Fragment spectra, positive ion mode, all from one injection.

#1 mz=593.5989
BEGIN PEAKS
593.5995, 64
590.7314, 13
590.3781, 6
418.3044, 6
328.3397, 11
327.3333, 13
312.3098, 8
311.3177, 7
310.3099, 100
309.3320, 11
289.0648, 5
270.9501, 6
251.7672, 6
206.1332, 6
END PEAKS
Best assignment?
Best ion formula, uncertain: C38H77N2O2+. Likely class: Fatty Acyls. Retention time: 650 s.
Peak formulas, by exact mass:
- 593.5995 precursor
- 310.3099 C20H40NO+
Structure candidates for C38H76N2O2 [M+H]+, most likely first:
- CCCCCCCCCCCCCCCCCC(=O)NCCNC(=O)CCCCCCCCCCCCCCCCC: 48%
- other: 52%

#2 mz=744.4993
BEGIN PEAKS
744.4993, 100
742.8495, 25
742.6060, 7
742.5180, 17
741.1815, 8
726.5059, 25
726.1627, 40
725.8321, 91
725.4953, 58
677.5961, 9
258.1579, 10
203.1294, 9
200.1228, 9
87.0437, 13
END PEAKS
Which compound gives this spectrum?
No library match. No confident formula. By mass alone: 87.0437 C4H7O2+. Retention time: 654 s.

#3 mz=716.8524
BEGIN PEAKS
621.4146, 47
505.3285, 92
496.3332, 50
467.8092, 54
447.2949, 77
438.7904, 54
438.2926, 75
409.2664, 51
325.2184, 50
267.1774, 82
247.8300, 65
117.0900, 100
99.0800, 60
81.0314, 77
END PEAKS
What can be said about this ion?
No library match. No confident formula. Retention time: 655 s.

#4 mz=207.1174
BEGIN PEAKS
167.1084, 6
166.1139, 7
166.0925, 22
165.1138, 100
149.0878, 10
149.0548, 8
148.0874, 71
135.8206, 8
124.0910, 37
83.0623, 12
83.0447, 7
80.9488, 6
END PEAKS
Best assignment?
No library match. No confident formula. Retention time: 657 s.

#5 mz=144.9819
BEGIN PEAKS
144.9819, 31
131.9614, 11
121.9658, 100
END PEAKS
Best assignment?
Likely inorganic or metal-containing ion. Retention time: 661 s.

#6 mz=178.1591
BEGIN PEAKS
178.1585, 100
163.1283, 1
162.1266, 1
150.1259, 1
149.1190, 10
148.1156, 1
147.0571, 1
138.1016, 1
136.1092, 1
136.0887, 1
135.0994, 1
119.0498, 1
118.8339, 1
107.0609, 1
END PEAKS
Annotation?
The ion is C12H20N+. A better scan would help confirm this. Retention time: 662 s.

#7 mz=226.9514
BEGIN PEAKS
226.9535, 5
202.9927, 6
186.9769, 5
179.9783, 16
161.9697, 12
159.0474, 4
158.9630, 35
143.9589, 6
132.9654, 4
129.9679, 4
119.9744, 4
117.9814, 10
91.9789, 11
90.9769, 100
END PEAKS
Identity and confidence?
Likely inorganic or metal-containing ion. Retention time: 662 s.

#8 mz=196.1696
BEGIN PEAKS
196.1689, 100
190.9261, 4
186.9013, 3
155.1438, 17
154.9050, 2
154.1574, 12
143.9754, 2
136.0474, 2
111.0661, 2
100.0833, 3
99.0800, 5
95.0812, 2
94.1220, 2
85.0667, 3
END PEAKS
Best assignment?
Best ion formula, uncertain: C12H22NO+. A better scan would help confirm this. Retention time: 663 s.

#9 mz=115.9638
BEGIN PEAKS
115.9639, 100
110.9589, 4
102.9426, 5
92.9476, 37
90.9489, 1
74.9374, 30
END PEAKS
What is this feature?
Likely inorganic or metal-containing ion. Retention time: 664 s.

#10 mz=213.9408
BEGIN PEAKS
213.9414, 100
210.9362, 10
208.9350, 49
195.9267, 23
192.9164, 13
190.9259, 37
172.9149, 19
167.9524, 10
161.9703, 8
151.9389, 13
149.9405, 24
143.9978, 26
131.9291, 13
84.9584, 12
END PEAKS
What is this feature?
Likely inorganic or metal-containing ion. Retention time: 664 s.

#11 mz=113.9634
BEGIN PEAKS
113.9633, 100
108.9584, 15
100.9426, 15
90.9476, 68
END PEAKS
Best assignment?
Reads as iron adduct ion (FeC2H4NO+). A better scan would help confirm this. Retention time: 667 s.

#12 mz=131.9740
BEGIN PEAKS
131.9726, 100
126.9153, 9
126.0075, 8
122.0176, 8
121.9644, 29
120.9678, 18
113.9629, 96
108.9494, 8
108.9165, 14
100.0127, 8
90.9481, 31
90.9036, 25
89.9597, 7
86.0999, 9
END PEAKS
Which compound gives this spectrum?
Likely inorganic or metal-containing ion. Retention time: 667 s.

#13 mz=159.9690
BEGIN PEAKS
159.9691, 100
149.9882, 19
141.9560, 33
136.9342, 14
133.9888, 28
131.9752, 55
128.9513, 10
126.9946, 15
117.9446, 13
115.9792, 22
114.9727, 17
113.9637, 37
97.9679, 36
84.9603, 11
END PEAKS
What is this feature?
Likely inorganic or metal-containing ion. Retention time: 667 s.

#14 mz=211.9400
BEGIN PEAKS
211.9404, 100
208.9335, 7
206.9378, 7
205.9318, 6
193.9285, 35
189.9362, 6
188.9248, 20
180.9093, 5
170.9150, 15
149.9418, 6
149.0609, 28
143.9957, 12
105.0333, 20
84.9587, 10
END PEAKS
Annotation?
Likely inorganic or metal-containing ion. Retention time: 669 s.

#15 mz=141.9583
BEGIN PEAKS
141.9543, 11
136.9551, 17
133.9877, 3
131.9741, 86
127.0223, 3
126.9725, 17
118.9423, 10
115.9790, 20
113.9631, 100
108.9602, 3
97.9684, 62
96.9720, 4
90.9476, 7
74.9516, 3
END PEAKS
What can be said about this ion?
Likely inorganic or metal-containing ion. Retention time: 670 s.

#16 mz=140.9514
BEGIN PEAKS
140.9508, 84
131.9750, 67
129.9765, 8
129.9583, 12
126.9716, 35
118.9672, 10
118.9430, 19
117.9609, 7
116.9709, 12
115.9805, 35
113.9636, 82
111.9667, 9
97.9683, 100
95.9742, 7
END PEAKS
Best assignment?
Likely inorganic or metal-containing ion. Retention time: 671 s.

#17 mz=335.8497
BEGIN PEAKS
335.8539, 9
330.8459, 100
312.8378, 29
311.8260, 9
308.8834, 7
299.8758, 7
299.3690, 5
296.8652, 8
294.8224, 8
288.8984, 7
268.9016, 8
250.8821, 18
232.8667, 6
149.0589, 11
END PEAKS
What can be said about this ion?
Likely inorganic or metal-containing ion. Retention time: 673 s.

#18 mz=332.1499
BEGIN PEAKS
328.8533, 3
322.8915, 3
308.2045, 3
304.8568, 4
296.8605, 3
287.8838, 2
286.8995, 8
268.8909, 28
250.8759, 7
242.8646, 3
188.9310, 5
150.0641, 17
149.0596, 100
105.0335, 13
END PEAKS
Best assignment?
[M+NH4]+ of C18H18O5, probably Diethylene glycol dibenzoate, O=C(OCCOCCOC(=O)c1ccccc1)c1ccccc1. A better scan would help confirm this. Retention time: 676 s.
Peak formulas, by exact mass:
- 149.0596 C9H9O2+ (C9H13NO3 lost)
- 105.0335 C7H5O+ benzoyl
Structure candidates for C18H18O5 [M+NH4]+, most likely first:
- Diethylene glycol dibenzoate, O=C(OCCOCCOC(=O)c1ccccc1)c1ccccc1: 72%
- other: 28%

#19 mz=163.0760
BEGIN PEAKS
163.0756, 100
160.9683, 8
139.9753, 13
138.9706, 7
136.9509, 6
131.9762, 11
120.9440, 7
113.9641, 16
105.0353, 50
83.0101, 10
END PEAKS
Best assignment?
Best ion formula, uncertain: C10H11O2+. A better scan would help confirm this. Retention time: 677 s.

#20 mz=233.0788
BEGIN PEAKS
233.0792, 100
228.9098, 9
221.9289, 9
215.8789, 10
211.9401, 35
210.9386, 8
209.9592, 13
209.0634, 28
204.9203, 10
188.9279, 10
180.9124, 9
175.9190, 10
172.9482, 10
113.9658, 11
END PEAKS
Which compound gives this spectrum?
Best ion formula, uncertain: C11H14NaO4+. This ion alone may not settle the call. Retention time: 681 s.

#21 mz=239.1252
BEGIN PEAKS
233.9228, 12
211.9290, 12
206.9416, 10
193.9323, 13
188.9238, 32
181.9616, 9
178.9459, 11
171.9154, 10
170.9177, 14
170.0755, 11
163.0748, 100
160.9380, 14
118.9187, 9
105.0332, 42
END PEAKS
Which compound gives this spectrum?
Best ion formula, uncertain: C11H20NaO4+. Retention time: 684 s.

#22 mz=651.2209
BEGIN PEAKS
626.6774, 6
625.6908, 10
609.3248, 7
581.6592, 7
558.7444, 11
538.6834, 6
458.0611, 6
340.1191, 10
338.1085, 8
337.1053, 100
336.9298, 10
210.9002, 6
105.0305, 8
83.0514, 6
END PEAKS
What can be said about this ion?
Best ion formula, uncertain: C36H36NaO10+. Retention time: 684 s.
Peak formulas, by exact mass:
- 337.1053 C18H18NaO5+
- 105.0305 C5H6NaO+

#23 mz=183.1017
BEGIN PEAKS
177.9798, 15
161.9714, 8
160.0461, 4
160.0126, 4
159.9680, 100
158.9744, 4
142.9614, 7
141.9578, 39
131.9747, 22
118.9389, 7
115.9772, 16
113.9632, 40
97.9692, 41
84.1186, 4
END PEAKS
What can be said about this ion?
Likely inorganic or metal-containing ion. Retention time: 693 s.

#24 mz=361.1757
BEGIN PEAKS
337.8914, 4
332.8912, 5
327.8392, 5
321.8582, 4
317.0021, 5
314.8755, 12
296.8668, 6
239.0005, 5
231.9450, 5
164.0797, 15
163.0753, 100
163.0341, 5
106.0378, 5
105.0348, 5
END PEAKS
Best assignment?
Best ion formula, uncertain: C19H25N2O5+. Retention time: 694 s.
Peak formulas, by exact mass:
- 163.0753 C10H11O2+ (C9H14N2O3 lost)

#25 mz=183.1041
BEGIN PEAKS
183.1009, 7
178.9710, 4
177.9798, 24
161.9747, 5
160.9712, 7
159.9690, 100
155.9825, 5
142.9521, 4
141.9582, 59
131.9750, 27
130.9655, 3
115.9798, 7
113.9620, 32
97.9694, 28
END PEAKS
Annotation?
Likely inorganic or metal-containing ion. Retention time: 699 s.

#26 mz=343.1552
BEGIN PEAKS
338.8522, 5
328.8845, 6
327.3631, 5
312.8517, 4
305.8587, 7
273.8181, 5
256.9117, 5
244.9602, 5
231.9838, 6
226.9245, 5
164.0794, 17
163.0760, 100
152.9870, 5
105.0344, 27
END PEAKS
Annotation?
[M+H]+ of C20H22O5; best candidate, uncertain: Di(propylene glycol) dibenzoate, CC(COCC(C)OC(=O)c1ccccc1)OC(=O)c1ccccc1. Likely class: Benzene and substituted derivatives. A better scan would help confirm this. Retention time: 706 s.
Peak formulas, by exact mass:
- 163.0760 C10H11O2+ (C10H12O3 lost)
- 105.0344 C7H5O+
Structure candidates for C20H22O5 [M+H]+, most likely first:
- Di(propylene glycol) dibenzoate, CC(COCC(C)OC(=O)c1ccccc1)OC(=O)c1ccccc1: 54%
- 2-(2-benzoyloxypropoxy)propyl benzoate, CC(COC(=O)c1ccccc1)OCC(C)OC(=O)c1ccccc1: 9%
- 3-(3-benzoyloxypropoxy)propyl benzoate, O=C(OCCCOCCCOC(=O)c1ccccc1)c1ccccc1: 8%
- 2-(1-benzoyloxypropan-2-yloxy)propyl benzoate, CC(COC(=O)c1ccccc1)OC(C)COC(=O)c1ccccc1: 7%
- other: 22%

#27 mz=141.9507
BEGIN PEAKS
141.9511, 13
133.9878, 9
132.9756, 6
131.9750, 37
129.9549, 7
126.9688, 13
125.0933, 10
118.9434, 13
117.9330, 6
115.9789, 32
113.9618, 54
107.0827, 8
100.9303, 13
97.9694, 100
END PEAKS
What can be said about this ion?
Likely inorganic or metal-containing ion. Retention time: 710 s.

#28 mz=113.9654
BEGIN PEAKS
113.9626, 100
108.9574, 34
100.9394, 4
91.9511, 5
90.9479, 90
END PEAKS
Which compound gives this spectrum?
Likely inorganic or metal-containing ion. A better scan would help confirm this. Retention time: 711 s.

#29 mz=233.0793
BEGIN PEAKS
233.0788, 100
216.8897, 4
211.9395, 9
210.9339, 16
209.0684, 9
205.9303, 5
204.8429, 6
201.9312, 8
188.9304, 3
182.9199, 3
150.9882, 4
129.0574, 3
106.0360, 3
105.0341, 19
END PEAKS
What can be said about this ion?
Best ion formula, uncertain: C11H14NaO4+. A better scan would help confirm this. Retention time: 712 s.

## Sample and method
Organism or sample type: Homo sapiens
Mass spectrometer: maXis
Sample: material: feces
Project: Danone fermentation study
Keywords: fecal, fermentation, fermented foods
MassIVE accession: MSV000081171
